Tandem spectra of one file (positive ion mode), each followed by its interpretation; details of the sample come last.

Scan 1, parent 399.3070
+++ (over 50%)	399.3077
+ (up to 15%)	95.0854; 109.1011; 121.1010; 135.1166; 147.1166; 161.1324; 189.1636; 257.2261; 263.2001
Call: By mass alone: 161.1324 C12H17+, 147.1166 C11H15+, 135.1166 C10H15+, 121.1010 C9H13+, 109.1011 C8H13+, 95.0854 C7H11+. Eluted at 7.5 min.

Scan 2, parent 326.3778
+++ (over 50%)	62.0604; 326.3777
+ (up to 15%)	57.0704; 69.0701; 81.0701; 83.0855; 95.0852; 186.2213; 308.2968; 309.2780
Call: Composition C22H48N+; not identified further. A better scan would help confirm this. Eluted at 7.5 min.

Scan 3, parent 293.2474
+++ (over 50%)	67.0545 [C5H7+]; 81.0700 [C6H9+]; 95.0855 [C7H11+]
++ (15 to 50%)	93.0697 [C7H9+]; 109.1010 [C8H13+]; 121.1012 [C9H13+]; 123.1167 [C9H15+]; 137.1324 [C10H17+]; 261.2210 [C18H29O+ (CH4O lost)]; 293.2485 [precursor]
Call: Tentatively the lipid FA 18:3 methyl ester (C19H32O2, [M+H]+). Eluted at 7.6 min.

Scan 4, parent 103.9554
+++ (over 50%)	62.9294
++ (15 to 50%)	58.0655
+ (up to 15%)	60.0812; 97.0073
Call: No annotation. Eluted at 7.6 min.

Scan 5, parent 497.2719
+++ (over 50%)	155.0101; 497.2706 [precursor]
++ (15 to 50%)	98.9841
+ (up to 15%)	57.0703 [C4H9+]; 69.0701 [C5H9+]; 89.0594 [C4H9O2+]; 97.1011 [C7H13+]; 111.1164 [C8H15+]; 173.0220; 229.0473
Call: Likely formula C24H42O9 ([M+Na]+, ion C24H42NaO9+). A better scan would help confirm this. Eluted at 7.5 min.

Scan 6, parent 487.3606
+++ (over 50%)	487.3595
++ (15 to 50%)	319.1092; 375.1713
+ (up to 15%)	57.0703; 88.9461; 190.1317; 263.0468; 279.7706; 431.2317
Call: Composition C25H52NaO7+; not identified further. This ion alone may not settle the call. Eluted at 7.5 min.

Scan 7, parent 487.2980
+++ (over 50%)	375.1714 [C21H28O4P+]
++ (15 to 50%)	57.0703 [C4H9+]; 263.0465 [C13H12O4P+]; 319.1087 [C17H20O4P+]; 431.2332 [C25H36O4P+ (C4H8 lost)]
+ (up to 15%)	150.0512; 184.1020; 235.8241; 266.2751; 283.3185
Call: [M+H]+ of C29H43O4P; best candidate, uncertain: CC(C)(C)c1cc2c(c(C(C)(C)C)c1)OP(=O)(O)Oc1c(cc(C(C)(C)C)cc1C(C)(C)C)C2. Likely class: Organic phosphoric acids and derivatives. Eluted at 7.4 min.
Ranked candidates for C29H43O4P [M+H]+: CC(C)(C)c1cc2c(c(C(C)(C)C)c1)OP(=O)(O)Oc1c(cc(C(C)(C)C)cc1C(C)(C)C)C2: 52% | CC(C)(C)c1ccc2c(C(C)(C)C)c1Cc1c(C(C)(C)C)ccc(c1C(C)(C)C)OP(=O)(O)O2: 4% | COP1(=O)Oc2c(cc(C(C)(C)C)cc2C(C)(C)C)-c2cc(C(C)(C)C)cc(C(C)(C)C)c2O1: 4% | CC(C)(C)c1cc2c(c(C(C)(C)C)c1)Cc1c(cc(C(C)(C)C)cc1C(C)(C)C)OP(=O)(O)O2: 4% | other: 36%

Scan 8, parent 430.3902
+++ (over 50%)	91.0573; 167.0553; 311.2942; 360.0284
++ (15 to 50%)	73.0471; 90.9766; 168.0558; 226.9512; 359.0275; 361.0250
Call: Tentative composition C25H52NO4+. A better scan would help confirm this. Some main peaks are unassigned, so the spectrum may be mixed. Eluted at 7.6 min.

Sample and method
MS platform: Q Exactive
Run details: run type: pooled QC; method: C18 reversed-phase, positive mode, Q Exactive DDA
Study: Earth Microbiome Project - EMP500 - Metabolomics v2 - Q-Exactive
